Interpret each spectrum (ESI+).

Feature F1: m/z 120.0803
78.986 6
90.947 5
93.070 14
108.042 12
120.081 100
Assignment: Losses from the precursor: HCN to 93.070. Tentative composition C8H10N+. RT 0.8 min.

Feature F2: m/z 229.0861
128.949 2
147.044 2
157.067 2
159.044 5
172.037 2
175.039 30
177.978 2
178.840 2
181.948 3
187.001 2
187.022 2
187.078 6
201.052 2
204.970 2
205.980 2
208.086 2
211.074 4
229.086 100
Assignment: Losses from the precursor: H2O to 211.074. C14H13O3+; most likely C14H12O3 as [M+H]+. No structure assigned. RT 0.8 min.
Structure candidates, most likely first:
  Marmesin, CC(C)(O)C1Cc2cc3ccc(=O)oc3cc2O1 as [M+H-H2O]+ 0.10
  2,3-dimethyl-2H-pyrano[3,2-c]chromen-5-one, CC1=Cc2c(c3ccccc3oc2=O)OC1C as [M+H]+ 0.03
  not listed 0.87

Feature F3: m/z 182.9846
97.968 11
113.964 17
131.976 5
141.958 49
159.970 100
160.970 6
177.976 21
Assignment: Reads as inorganic or metal-containing ion. RT 0.9 min.

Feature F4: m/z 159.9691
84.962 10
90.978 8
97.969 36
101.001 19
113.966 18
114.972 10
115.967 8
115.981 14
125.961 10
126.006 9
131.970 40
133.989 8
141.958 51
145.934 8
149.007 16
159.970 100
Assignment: Reads as inorganic or metal-containing ion. A better scan would help confirm this. RT 1.0 min.

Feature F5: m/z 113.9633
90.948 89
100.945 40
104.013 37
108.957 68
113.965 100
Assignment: Reads as inorganic or metal-containing ion. A better scan would help confirm this. RT 1.1 min.

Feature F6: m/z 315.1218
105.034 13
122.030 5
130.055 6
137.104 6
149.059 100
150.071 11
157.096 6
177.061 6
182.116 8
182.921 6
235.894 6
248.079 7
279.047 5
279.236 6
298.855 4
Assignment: Likely Diethylene glycol dibenzoate, O=C(OCCOCCOC(=O)c1ccccc1)c1ccccc1 (C18H18O5, [M+H]+). RT 1.2 min.
Structure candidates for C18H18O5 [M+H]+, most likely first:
  Diethylene glycol dibenzoate, O=C(OCCOCCOC(=O)c1ccccc1)c1ccccc1 0.72
  not listed 0.28

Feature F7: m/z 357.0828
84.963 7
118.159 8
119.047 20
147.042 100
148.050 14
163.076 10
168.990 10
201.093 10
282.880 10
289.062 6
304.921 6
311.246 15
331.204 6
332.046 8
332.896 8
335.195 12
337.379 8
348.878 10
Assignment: Tentative composition C15H17O10+. Another ion of the same compound would help confirm this. Much of the strong signal is not assigned to this ion. RT 1.3 min.

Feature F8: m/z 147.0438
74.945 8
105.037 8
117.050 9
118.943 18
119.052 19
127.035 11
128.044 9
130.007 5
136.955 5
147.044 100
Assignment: Composition C9H7O2+; not identified further. A better scan would help confirm this. RT 1.3 min.

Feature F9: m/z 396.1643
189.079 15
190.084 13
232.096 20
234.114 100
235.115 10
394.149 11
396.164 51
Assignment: Tentative composition C19H26NO8+. RT 1.3 min.

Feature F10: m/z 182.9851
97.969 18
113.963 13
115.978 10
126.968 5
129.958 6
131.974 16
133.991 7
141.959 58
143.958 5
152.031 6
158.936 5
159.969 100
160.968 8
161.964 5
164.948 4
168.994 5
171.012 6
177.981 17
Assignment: Reads as inorganic or metal-containing ion. RT 1.3 min.

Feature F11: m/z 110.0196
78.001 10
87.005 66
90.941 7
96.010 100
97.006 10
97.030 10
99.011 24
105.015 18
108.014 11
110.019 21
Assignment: Likely magnesium adduct ion: MgC2H7O2Na+. A better scan would help confirm this. RT 1.4 min.

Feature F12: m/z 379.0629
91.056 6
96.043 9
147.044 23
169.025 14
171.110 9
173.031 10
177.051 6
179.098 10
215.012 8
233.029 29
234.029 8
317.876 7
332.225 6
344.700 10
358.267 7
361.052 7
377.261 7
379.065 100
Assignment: Losses from the precursor: H2O to 361.052. Tentative composition C15H16NaO10+. A better scan would help confirm this. RT 1.4 min.

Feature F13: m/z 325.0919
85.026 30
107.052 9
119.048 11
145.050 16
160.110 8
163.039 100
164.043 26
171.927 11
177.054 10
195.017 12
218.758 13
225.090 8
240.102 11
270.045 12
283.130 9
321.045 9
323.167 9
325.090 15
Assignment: Losses from the precursor: C6H10O5 to 163.039. Tentative composition C15H17O8+. RT 1.5 min.

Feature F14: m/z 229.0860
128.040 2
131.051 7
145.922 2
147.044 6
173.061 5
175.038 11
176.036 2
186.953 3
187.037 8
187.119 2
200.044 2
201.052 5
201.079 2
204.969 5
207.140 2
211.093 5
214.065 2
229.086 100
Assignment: Composition C14H13O3+; not identified further. RT 1.5 min.

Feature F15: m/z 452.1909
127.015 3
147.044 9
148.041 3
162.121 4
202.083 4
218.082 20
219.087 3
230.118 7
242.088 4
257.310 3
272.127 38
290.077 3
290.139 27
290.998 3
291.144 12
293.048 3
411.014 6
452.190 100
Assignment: Losses from the precursor: C6H10O5 to 290.139, C6H12O6 to 272.127. Composition C22H30NO9+; not identified further. Class: Quinolines and derivatives. A better scan would help confirm this. RT 1.5 min.

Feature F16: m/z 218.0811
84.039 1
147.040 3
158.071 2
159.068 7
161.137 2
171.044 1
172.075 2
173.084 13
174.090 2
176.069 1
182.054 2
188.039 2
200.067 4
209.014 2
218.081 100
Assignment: Losses from the precursor: C2H2O to 176.069, CO2 to 174.090, CH2O2 to 172.075. C12H12NO3+; most likely C12H11NO3 as [M+H]+. No structure assigned. RT 1.5 min.

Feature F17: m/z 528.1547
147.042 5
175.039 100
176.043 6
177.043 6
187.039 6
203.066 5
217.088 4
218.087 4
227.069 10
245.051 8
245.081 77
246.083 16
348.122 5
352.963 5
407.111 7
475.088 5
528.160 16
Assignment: Tentative composition C23H30NO11S+. RT 1.6 min.

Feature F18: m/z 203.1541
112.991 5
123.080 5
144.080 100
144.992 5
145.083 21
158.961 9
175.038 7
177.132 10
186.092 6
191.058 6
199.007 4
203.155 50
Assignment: Losses from the precursor: C3H9N to 144.080. Tentative composition C13H19N2+. RT 1.6 min.

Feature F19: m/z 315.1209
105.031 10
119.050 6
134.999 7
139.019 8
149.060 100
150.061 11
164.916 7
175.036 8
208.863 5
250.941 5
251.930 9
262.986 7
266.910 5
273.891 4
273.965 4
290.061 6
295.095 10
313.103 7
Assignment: Tentatively Diethylene glycol dibenzoate, O=C(OCCOCCOC(=O)c1ccccc1)c1ccccc1 (C18H18O5, [M+H]+). A better scan would help confirm this. RT 1.7 min.
Structure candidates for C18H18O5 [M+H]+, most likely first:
  Diethylene glycol dibenzoate, O=C(OCCOCCOC(=O)c1ccccc1)c1ccccc1 0.53
  not listed 0.47

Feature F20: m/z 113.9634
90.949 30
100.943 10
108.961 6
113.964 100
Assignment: Reads as inorganic or metal-containing ion. RT 1.8 min.

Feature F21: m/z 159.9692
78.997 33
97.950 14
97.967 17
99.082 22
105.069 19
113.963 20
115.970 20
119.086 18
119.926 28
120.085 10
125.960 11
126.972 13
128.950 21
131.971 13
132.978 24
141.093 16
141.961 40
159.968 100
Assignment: Losses from the precursor: CH2O2 to 113.963. Tentative composition C4H2NO4S+. This spectrum alone may not be enough to confirm it. RT 1.8 min.

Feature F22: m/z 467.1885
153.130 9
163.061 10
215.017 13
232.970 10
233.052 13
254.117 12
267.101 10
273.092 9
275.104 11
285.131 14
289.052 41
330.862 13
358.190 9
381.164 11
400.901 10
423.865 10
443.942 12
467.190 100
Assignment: Tentative composition C21H32NaO10+. Another ion of the same compound would help confirm this. RT 1.8 min.

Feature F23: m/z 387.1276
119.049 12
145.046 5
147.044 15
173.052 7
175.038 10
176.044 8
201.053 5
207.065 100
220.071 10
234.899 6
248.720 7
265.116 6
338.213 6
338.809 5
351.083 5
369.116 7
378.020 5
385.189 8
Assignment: Losses from the precursor: C6H12O6 to 207.065. C17H23O10+; most likely C17H22O10 as [M+H]+. No structure assigned. RT 1.9 min.

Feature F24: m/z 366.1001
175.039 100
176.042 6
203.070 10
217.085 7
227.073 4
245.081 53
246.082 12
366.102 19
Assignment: Tentative composition C17H20NO6S+. RT 1.9 min.

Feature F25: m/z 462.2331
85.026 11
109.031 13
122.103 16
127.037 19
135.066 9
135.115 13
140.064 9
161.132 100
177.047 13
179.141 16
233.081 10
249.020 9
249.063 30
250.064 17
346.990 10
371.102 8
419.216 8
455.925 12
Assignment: Tentative composition C21H36NO10+. RT 1.9 min.

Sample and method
Species: Citrus sinensis
MS platform: maXis 4G
Preparation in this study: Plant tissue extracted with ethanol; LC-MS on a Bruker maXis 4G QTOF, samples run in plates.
Hlb disease rating: 4
Health: Sick
Material: Roots
Genotype: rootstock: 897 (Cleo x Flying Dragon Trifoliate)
Strain: Ruby Red
Study: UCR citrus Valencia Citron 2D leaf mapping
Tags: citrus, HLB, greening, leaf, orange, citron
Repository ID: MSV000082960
